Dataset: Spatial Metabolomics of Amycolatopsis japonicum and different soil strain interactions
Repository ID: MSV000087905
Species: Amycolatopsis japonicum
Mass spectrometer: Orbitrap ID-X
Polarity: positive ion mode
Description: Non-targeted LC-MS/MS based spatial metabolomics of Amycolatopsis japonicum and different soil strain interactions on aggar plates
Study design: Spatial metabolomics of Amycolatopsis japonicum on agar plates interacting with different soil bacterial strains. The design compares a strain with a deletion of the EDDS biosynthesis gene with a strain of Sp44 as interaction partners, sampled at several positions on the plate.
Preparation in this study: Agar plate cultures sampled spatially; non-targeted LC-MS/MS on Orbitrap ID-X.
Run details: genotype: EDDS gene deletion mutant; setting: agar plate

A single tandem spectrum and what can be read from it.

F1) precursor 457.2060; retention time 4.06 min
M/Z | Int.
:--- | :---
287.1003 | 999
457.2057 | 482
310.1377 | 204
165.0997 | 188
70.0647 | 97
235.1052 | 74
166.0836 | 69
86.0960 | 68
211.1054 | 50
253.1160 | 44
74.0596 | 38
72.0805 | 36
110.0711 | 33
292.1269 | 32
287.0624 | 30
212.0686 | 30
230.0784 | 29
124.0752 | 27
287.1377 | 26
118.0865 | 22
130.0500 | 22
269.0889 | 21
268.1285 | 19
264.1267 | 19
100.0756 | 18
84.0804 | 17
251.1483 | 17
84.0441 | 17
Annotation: Tentative composition C21H30N4NaO6+.
Peaks:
- 457.2057 C21H30N4NaO6+ precursor
- 310.1377 C12H21N3NaO5+
- 287.1003 C13H16N2NaO4+
- 253.1160 C10H18N2NaO4+
- 235.1052 C10H16N2NaO3+
- 211.1054 C8H16N2NaO3+
- 166.0836 C7H13NNaO2+
- 165.0997 C7H14N2NaO+
- 86.0960 C5H12N+
- 70.0647 C4H8N+
